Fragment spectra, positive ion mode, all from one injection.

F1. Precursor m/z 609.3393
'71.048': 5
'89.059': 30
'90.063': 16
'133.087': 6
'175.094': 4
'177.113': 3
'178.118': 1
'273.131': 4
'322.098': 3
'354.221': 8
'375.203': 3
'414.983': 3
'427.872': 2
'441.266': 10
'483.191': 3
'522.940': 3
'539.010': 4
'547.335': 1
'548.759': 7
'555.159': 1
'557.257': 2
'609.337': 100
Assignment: Tentative composition C34H50NaO8+. This ion alone may not settle the call. Observed at 2.5 min.

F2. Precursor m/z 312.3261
'55.054': 7 = C4H7+
'57.032': 6
'57.070': 77 = C4H9+
'58.068': 10
'60.044': 100 = C2H6NO+
'61.049': 3
'71.085': 14 = C5H11+
'74.053': 6
'82.979': 6
'87.043': 9
'100.990': 5
'102.090': 5
'119.084': 3
'121.064': 52
'122.067': 9
'129.069': 3
'131.084': 4
'133.063': 4
'134.090': 5
'135.079': 7
'136.082': 5
'145.075': 3
'146.103': 5
'169.101': 7
'177.127': 4
'183.114': 8
'187.111': 8
'209.133': 5
Assignment: Likely formula C20H41NO ([M+H]+, ion C20H42NO+). Observed at 4.8 min.

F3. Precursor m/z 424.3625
'57.069': 55 = C4H9+
'69.069': 11 = C5H9+
'71.085': 17 = C5H11+
'72.089': 13
'83.086': 4
'85.101': 30 = C6H13+
'89.059': 100
'90.062': 4
'91.063': 5
'99.114': 5
'104.108': 4
'133.086': 22
'151.097': 7 = C6H15O4+
'167.046': 9
'169.194': 6
'177.111': 8
'178.115': 10
'184.067': 3
'185.116': 7
'195.075': 10
'239.149': 11 = C10H23O6+ (loss of C12H27N)
'257.249': 3
'296.882': 5
'297.956': 3
'319.282': 5 = C18H39O4+ (loss of C4H11NO2)
'406.803': 2
'407.330': 9
'408.333': 6 = C21H46NO6+ (loss of CH4)
Assignment: Likely Laureth-5, CCCCCCCCCCCCOCCOCCOCCOCCOCCO or a close isomer (C22H46O6, [M+NH4]+). Class: Organooxygen compounds. Observed at 2.3 min.
Structure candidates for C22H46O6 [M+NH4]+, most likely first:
  Laureth-5, CCCCCCCCCCCCOCCOCCOCCOCCOCCO 44%
  other 56%

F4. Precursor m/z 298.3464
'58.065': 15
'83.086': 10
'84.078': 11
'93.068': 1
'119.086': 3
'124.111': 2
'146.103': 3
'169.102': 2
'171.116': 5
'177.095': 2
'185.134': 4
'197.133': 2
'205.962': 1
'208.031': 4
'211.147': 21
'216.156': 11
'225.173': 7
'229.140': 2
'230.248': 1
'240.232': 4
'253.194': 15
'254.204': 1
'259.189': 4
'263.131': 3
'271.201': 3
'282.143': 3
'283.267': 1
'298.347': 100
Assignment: Tentative composition C20H44N+. Observed at 3.4 min.

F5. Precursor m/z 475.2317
'87.044': 69 = C4H7O2+
'88.049': 4
'89.058': 6
'121.064': 100 = C8H9O+
'148.105': 2
'162.975': 4
'177.068': 2
'177.113': 2
'207.102': 91 = C12H15O3+
'208.105': 25
'209.103': 2
'238.145': 2
'313.154': 5
'331.206': 1
'371.175': 2
'415.246': 3
'457.204': 2
'459.279': 1
Assignment: Tentative composition C26H35O8+. Observed at 4.8 min.
Structure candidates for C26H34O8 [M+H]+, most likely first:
  Cc1cc(CCC(=O)OCCOCCOCCOC(=O)CCc2ccc(O)c(C)c2)ccc1O 23%
  COc1ccc(CCC(=O)OCCOCCOCCOC(=O)CCc2ccc(OC)cc2)cc1 (in silico) 5%
  other 72%

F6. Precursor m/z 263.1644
'53.038': 3
'55.018': 2
'55.055': 8 = C4H7+
'69.033': 5 = C4H5O+ (loss of C12H18O2)
'77.041': 3
'79.053': 8 = C6H7+ (loss of C10H16O3)
'87.044': 19 = C4H7O2+ (loss of C12H16O)
'91.054': 14 = C7H7+ (loss of C9H16O3)
'98.071': 3
'103.053': 3
'105.070': 68 = C8H9+ (loss of C8H14O3)
'106.072': 12
'117.071': 3
'118.078': 3
'128.061': 5
'133.064': 8 = C9H9O+ (loss of C7H14O2)
'133.100': 8
'134.067': 7
'145.064': 3
'145.088': 2
'146.073': 5
'147.080': 5 = C10H11O+ (loss of C6H12O2)
'161.096': 100 = C11H13O+ (loss of C5H10O2)
'162.098': 8
'177.127': 20 = C12H17O+ (loss of C4H6O2)
'178.130': 6
'222.097': 3
'236.101': 3
Assignment: Tentative composition C16H23O3+. Observed at 4.7 min.

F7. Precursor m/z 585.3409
'57.069': 5 = C4H9+
'59.049': 3
'73.066': 4
'87.044': 7 = C4H7O2+
'89.059': 22
'91.074': 4
'133.087': 12
'135.100': 4
'146.094': 4
'157.087': 2
'161.059': 10 = C10H9O2+
'161.113': 2
'166.090': 4
'177.129': 6
'197.020': 2
'199.123': 5
'207.104': 12
'217.123': 100 = C14H17O2+
'218.095': 2
'218.125': 18
'219.128': 5
'221.136': 4
'223.155': 4
'261.149': 6 = C16H21O3+
'262.150': 5
'263.165': 15 = C16H23O3+
'309.191': 2
'451.119': 2
Assignment: Tentative composition C34H49O8+. Observed at 4.9 min.
Structure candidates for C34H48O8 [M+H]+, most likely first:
  Cc1cc(C=CC(=O)OCCOCCOCCOC(=O)CCc2cc(C)c(O)c(C(C)(C)C)c2)cc(C(C)(C)C)c1O (in silico) 19%
  other 81%

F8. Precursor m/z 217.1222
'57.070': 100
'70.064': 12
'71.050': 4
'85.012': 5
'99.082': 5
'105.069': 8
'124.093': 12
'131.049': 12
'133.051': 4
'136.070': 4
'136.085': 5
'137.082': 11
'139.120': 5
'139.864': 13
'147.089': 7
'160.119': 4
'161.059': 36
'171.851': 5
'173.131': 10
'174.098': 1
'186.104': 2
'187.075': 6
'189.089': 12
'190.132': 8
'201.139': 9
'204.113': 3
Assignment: Precursor loses C4H8 to 161.059. Low-mass fragments fit 173.131 C13H17+, 105.069 C8H9+, 70.064 C4H8N+, 57.070 C4H9+. Observed at 4.9 min.

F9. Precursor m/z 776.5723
'71.086': 7 = C5H11+
'85.101': 7 = C6H13+
'87.044': 3 = C4H7O2+
'89.059': 46 = C4H9O2+
'91.075': 4 = C4H11O2+
'97.102': 4
'111.115': 5
'113.132': 4 = C8H17+
'117.091': 5 = C6H13O2+
'131.069': 7 = C6H11O3+
'133.086': 41 = C6H13O3+
'161.116': 4 = C8H17O3+
'175.095': 5
'177.111': 7 = C8H17O4+
'178.115': 4
'219.122': 3 = C10H19O5+
'221.137': 6 = C10H21O5+
'222.142': 4
'257.246': 11 = C16H33O2+
'258.251': 5
'265.164': 6 = C12H25O6+
'301.274': 12 = C18H37O3+
'302.277': 3
'309.189': 5
'759.544': 21 = C38H79O14+ (loss of NH3)
'760.548': 15
'761.555': 3
'776.573': 100 = C38H82NO14+ (precursor)
Assignment: [M+NH4]+ of C38H78O14; a weak lead is CCCCCCCCCCCCOCCOCCOCCOCCOCCOCCOCCOCCOCCOCCOCCOCCOCCO or something close to it. Class: Organooxygen compounds. Observed at 1.1 min.
Structure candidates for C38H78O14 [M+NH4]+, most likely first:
  CCCCCCCCCCCCOCCOCCOCCOCCOCCOCCOCCOCCOCCOCCOCCOCCOCCO 20%
  other 80%

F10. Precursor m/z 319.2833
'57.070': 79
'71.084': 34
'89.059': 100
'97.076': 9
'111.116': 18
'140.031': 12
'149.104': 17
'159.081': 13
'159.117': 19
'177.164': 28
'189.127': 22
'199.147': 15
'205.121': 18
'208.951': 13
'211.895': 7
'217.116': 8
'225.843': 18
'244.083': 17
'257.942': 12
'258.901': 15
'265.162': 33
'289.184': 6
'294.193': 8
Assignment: Low-mass fragments fit 111.116 C8H15+, 97.076 C5H9N2+, 89.059 C4H9O2+, 57.070 C4H9+. Observed at 2.3 min.

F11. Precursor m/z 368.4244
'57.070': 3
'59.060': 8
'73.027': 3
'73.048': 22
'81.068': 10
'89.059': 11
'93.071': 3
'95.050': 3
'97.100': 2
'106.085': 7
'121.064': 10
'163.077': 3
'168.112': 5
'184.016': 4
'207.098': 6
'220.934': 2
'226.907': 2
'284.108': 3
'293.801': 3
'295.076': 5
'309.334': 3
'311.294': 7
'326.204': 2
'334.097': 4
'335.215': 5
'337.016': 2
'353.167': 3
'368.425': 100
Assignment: Ion formula C25H54N+; adduct and structure open. A better scan would help confirm this. Observed at 5.1 min.

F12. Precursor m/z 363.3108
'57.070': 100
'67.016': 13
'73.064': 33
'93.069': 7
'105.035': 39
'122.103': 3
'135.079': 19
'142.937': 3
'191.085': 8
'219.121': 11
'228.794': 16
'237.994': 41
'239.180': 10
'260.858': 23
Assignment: Tentative composition C20H43O5+. Observed at 2.4 min.

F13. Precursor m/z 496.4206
'57.069': 9
'59.049': 3
'71.084': 4
'85.101': 28 = C6H13+
'89.059': 100
'99.118': 7 = C7H15+
'103.039': 3
'125.132': 6 = C9H17+
'131.067': 3
'131.109': 4
'133.085': 65
'135.099': 4
'142.165': 6
'177.112': 25
'201.111': 4
'241.251': 3
'283.174': 16 = C12H27O7+
'284.174': 6
'285.180': 5
'329.081': 4
'329.307': 4
'339.126': 3
'363.176': 3
'383.183': 3
'433.184': 4
'451.191': 4
'479.392': 14 = C26H55O7+ (loss of NH3)
'480.398': 12
Assignment: [M+NH4]+ of C26H54O7; a weak lead is 3,6,9,12,15,18-Hexaoxadotriacontan-1-ol, CCCCCCCCCCCCCCOCCOCCOCCOCCOCCOCCO or something close to it. Class: Organooxygen compounds. Observed at 5.6 min.
Structure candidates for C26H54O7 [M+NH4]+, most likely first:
  3,6,9,12,15,18-Hexaoxadotriacontan-1-ol, CCCCCCCCCCCCCCOCCOCCOCCOCCOCCOCCO 55%
  other 45%

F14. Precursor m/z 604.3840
'87.908': 2
'88.046': 5
'89.060': 7
'133.087': 20
'146.091': 13
'171.112': 15
'175.097': 8 = C8H15O4+
'177.126': 40 = C12H17O+
'184.071': 2
'207.101': 68 = C12H15O3+
'208.104': 12
'232.130': 10
'263.165': 100 = C16H23O3+
'264.169': 24
'264.867': 4
'265.164': 7 = C12H25O6+
'276.148': 10
'313.164': 20 = C16H25O6+
'326.262': 4
'408.803': 9
'475.232': 13 = C26H35O8+ (loss of C8H19N)
'514.708': 4
'518.315': 5
'527.243': 4
'540.706': 5
'558.037': 5
'591.350': 9
'604.388': 3 = C34H54NO8+ (precursor)
Assignment: [M+NH4]+ of C34H50O8; best candidate, uncertain: Cc1cc(CCC(=O)OCCOCCOCCOC(=O)CCc2cc(C)c(O)c(C(C)(C)C)c2)cc(C(C)(C)C)c1O. Class: Benzene and substituted derivatives. Observed at 1.7 min.
Structure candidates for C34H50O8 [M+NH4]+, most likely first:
  Cc1cc(CCC(=O)OCCOCCOCCOC(=O)CCc2cc(C)c(O)c(C(C)(C)C)c2)cc(C(C)(C)C)c1O 69%
  Cc1cc(O)c(C(C)(C)C)cc1CCC(=O)OCCOCCOCCOC(=O)CCc1cc(C(C)(C)C)c(O)cc1C 5%
  other 26%

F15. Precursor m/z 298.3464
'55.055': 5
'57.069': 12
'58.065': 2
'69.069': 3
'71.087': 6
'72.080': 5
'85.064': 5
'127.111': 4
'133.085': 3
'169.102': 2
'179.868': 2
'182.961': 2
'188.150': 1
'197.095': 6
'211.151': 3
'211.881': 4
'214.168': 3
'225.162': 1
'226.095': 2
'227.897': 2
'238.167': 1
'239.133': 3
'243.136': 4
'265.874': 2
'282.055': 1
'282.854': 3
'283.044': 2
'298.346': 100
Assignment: Tentative composition C20H44N+. Observed at 2.8 min.

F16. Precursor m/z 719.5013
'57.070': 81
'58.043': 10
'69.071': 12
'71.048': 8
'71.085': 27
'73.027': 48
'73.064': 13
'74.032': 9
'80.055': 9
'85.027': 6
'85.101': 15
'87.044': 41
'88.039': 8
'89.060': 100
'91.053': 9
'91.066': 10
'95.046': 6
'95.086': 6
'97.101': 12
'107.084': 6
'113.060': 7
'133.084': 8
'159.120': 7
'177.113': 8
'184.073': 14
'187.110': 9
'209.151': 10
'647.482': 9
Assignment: Low-mass fragments fit 113.060 C6H9O2+, 97.101 C7H13+, 95.086 C7H11+, 89.060 C4H9O2+, 88.039 C3H6NO2+, 87.044 C4H7O2+, 85.101 C6H13+, 71.085 C5H11+, 57.070 C4H9+. Observed at 5.4 min.

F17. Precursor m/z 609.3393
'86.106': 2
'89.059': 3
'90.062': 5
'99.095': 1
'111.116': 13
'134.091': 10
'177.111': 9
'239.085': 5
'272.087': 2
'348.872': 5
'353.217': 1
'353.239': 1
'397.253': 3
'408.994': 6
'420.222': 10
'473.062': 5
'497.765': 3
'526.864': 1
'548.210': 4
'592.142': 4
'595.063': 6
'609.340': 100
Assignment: Tentative composition C34H50NaO8+. This ion alone may not settle the call. Observed at 1.8 min.

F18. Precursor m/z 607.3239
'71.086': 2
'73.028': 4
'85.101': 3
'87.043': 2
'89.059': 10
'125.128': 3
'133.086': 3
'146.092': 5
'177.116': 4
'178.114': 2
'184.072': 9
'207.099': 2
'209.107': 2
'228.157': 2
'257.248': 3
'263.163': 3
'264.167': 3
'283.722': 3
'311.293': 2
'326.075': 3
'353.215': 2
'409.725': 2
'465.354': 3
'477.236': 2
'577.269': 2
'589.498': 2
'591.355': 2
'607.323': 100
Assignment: Low-mass fragments fit 133.086 C6H13O3+, 89.059 C4H9O2+, 85.101 C6H13+, 73.028 C3H5O2+. Observed at 5.0 min.

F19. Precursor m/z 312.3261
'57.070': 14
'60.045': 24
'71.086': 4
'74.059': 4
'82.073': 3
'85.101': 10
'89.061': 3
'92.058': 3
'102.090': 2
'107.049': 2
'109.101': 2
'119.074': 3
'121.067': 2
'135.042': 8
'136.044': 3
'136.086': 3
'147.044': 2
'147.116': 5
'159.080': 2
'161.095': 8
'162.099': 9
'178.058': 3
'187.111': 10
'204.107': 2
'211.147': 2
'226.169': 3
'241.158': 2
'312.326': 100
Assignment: Ion formula C20H42NO+; adduct and structure open. Observed at 5.7 min.

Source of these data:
Instrument: 6545 Q-TOF LC/MS
Run type: blank
Method: Agilent 6545 Q-TOF LC/MS
Project: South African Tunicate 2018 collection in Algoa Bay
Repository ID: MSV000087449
